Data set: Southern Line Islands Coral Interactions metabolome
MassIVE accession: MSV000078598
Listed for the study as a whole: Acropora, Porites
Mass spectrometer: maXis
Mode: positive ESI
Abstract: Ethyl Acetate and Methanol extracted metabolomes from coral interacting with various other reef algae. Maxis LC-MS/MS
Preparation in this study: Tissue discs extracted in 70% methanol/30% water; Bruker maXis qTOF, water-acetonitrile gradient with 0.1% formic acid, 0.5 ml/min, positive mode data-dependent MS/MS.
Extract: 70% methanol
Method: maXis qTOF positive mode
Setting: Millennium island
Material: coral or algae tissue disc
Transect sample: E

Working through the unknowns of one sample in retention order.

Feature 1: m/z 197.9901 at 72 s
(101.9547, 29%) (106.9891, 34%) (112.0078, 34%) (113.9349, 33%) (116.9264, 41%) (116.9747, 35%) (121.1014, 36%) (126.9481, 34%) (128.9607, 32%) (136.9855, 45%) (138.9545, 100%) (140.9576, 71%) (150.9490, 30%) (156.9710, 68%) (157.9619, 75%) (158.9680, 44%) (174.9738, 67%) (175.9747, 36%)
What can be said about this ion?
Likely inorganic or metal-containing ion. This scan alone may not settle the call.

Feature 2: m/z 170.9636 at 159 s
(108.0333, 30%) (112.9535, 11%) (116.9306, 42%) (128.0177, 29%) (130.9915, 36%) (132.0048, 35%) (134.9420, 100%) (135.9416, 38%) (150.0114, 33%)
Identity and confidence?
Likely inorganic or metal-containing ion. This scan alone may not settle the call.

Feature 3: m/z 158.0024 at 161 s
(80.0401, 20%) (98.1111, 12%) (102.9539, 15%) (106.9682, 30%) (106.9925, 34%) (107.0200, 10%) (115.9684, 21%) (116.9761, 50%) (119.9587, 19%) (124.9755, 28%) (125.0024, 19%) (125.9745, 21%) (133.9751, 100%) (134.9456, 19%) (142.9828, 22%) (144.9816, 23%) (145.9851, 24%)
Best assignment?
Likely inorganic or metal-containing ion.

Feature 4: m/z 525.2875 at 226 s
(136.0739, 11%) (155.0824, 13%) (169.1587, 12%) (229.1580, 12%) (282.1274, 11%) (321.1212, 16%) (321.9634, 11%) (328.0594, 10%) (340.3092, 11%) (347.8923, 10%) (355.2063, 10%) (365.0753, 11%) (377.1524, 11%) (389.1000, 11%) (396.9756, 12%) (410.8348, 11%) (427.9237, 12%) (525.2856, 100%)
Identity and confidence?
Tentative composition C22H46NaO12+. This ion alone may not settle the call.

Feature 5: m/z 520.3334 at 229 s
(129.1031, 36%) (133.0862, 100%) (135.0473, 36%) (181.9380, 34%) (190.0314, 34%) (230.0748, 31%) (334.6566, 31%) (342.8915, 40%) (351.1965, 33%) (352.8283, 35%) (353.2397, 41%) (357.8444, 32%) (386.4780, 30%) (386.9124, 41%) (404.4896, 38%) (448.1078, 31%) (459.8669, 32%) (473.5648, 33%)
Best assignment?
Tentative composition C22H50NO12+. Much of the strong signal is not assigned to this ion.

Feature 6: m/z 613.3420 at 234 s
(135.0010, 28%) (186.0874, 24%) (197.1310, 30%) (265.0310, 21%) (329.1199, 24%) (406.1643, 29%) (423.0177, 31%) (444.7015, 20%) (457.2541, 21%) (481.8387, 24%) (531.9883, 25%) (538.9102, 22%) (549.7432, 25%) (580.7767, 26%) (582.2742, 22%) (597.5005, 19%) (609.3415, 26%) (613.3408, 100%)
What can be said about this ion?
Tentative composition C26H54NaO14+. This ion alone may not settle the call. Much of the strong signal is not assigned to this ion.

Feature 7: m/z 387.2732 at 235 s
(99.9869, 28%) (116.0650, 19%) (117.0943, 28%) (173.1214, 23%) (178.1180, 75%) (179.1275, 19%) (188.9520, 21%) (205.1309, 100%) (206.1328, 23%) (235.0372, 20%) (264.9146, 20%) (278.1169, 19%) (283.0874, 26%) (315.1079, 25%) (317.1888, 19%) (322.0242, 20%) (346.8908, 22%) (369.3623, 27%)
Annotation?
Tentative composition C20H36N4NaO2+. This scan alone may not settle the call. Much of the strong signal is not assigned to this ion.

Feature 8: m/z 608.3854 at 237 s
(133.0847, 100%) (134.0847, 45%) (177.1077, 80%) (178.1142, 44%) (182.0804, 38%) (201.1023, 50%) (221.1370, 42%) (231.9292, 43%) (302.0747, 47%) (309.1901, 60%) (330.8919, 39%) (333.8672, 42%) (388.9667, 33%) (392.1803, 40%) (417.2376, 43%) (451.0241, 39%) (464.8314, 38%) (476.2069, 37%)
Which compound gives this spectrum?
Tentative composition C26H58NO14+. Much of the strong signal is not assigned to this ion.

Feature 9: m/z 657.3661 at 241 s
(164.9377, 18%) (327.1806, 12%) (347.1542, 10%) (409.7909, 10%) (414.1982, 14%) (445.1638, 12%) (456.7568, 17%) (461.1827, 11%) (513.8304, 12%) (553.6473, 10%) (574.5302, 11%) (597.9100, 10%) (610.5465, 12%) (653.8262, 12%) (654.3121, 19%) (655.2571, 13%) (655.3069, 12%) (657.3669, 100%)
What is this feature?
Tentative composition C28H58NaO15+. This ion alone may not settle the call.

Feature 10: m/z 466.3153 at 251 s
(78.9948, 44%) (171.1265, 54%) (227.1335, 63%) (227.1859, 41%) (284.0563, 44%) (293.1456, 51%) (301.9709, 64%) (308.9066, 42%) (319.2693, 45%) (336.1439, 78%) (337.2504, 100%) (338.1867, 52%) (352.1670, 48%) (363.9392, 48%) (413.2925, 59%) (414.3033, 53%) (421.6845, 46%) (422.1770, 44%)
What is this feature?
Tentative composition C26H44NO6+. Much of the strong signal is not assigned to this ion.

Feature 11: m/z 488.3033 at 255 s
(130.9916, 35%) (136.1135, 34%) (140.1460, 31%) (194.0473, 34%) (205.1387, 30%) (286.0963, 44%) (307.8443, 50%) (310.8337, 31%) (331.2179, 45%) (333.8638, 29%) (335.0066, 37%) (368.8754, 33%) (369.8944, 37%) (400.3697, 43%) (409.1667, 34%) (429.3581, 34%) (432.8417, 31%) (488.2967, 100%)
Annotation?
Tentative composition C26H43NNaO6+. This ion alone may not settle the call. Much of the strong signal is not assigned to this ion.

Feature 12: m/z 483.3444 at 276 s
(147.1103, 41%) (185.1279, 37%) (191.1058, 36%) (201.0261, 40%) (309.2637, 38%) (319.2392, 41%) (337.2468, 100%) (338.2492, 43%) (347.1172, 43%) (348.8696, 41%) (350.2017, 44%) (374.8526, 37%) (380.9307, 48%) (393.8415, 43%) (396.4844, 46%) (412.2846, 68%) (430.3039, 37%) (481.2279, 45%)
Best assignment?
Tentatively glycocholic acid, CC(CCC(=O)NCC(=O)O)C1CCC2C3C(O)CC4CC(O)CCC4(C)C3CC(O)C12C or a related isomer (C26H43NO6, [M+NH4]+).

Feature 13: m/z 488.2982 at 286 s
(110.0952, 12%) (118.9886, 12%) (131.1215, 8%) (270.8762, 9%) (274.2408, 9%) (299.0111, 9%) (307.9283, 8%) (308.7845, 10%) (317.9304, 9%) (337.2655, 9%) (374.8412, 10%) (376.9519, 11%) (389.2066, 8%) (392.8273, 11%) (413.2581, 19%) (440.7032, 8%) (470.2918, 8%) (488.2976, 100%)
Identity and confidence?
Tentative composition C26H43NNaO6+. This ion alone may not settle the call.

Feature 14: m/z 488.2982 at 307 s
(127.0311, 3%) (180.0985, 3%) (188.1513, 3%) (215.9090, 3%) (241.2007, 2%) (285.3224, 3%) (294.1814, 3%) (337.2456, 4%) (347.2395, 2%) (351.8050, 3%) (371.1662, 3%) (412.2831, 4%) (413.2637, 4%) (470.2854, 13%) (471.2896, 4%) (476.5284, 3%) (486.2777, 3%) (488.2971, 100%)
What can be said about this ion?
Tentative composition C26H43NNaO6+.

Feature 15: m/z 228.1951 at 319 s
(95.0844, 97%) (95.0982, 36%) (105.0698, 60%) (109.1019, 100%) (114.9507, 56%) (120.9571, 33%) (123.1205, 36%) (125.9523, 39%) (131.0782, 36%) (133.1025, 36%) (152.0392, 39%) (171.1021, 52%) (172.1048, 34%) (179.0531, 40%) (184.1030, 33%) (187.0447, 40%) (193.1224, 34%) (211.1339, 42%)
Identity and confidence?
Tentative composition C13H26NO2+. Much of the strong signal is not assigned to this ion.

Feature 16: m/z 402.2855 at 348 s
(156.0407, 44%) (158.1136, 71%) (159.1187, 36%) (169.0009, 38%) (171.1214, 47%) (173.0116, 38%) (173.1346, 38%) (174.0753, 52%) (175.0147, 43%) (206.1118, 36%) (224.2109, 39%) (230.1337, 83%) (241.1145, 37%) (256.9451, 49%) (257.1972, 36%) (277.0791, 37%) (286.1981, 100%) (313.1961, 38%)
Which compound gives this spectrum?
Tentative composition C21H40NO6+. This scan alone may not settle the call. Much of the strong signal is not assigned to this ion.

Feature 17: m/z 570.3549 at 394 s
(57.9530, 9%) (96.9143, 10%) (104.1070, 41%) [C5H14NO+] (124.9981, 14%) [C2H6O4P+] (135.0822, 10%) [C9H11O+] (145.1088, 9%) (184.0716, 100%) [C5H15NO4P+] (185.0807, 15%) [C9H13O4+] (235.0984, 10%) [C13H15O4+] (242.2809, 17%) (246.1971, 9%) (287.1948, 9%) (313.2732, 27%) [C19H37O3+] (326.1592, 10%) (386.2946, 10%) (387.2899, 12%) [C25H39O3+] (481.9225, 11%) (570.3571, 15%) [C30H53NO7P+ precursor]
Best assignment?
Ion C30H53NO7P+, likely [M+H]+ of C30H52NO7P; structure open. Class: Glycerophospholipids.

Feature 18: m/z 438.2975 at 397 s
(122.9594, 7%) (124.0255, 6%) (137.1326, 6%) [C10H17+] (142.9949, 7%) (200.1948, 6%) (236.9025, 8%) (258.1400, 6%) (258.2764, 9%) [C16H36NO+] (266.2838, 100%) [C18H36N+] (267.2847, 46%) (284.2901, 23%) (284.8759, 6%) (296.0691, 6%) (305.1443, 8%) (345.0663, 7%) (355.9238, 7%) (364.2831, 7%) (364.3300, 10%)
Annotation?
Tentatively the lipid LPE O-16:1 (C21H44NO6P, [M+H]+).

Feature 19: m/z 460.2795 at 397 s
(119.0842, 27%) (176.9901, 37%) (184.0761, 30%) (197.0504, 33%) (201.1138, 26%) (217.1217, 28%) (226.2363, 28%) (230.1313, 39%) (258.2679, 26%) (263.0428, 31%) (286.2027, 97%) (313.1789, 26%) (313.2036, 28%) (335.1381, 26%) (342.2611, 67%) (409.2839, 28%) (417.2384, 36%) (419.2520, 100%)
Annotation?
Tentative composition C21H44NNaO6P+. This ion alone may not settle the call.

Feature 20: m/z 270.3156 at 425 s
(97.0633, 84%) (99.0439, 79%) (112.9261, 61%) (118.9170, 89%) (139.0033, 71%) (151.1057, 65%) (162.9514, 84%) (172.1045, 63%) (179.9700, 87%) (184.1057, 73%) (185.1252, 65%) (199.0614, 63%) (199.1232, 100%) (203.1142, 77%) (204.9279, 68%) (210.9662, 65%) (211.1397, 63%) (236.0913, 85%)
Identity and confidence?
Tentative composition C18H40N+. Much of the strong signal is not assigned to this ion.

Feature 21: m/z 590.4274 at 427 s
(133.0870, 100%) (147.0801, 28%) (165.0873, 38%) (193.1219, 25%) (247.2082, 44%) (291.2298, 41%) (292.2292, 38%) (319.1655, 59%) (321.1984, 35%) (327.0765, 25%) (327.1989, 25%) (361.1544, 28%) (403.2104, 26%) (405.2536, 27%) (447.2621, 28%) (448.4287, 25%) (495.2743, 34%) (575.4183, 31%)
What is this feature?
Tentative composition C31H60NO9+. Much of the strong signal is not assigned to this ion.

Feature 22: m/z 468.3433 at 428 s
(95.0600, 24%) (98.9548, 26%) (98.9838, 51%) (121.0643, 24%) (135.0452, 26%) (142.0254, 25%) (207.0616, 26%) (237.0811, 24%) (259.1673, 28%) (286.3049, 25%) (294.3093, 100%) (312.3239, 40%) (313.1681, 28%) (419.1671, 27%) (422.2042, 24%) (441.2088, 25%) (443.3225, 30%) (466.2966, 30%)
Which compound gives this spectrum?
Tentative composition C23H51NO6P+. This scan alone may not settle the call.

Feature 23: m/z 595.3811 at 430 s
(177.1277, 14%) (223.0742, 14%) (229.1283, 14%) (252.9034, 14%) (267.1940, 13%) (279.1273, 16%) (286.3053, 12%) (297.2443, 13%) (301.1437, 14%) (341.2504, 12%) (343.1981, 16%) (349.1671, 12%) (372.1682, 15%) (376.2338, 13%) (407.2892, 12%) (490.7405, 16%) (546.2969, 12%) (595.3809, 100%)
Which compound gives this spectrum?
Tentative composition C31H56NaO9+. This ion alone may not settle the call. Much of the strong signal is not assigned to this ion.

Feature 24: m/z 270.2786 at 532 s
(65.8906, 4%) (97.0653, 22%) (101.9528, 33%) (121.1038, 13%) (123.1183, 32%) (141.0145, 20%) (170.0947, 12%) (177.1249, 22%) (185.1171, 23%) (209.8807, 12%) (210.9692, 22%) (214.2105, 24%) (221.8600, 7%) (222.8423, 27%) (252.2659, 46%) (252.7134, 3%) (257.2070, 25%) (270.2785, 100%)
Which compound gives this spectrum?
Tentative composition C17H36NO+. Much of the strong signal is not assigned to this ion.

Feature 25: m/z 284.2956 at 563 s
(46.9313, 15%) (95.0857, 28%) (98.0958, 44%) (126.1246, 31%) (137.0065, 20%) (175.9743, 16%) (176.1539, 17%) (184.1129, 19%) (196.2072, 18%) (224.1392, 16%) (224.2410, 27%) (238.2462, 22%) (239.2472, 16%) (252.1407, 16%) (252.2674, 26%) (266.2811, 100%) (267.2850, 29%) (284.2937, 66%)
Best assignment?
Tentative composition C18H38NO+. Much of the strong signal is not assigned to this ion.
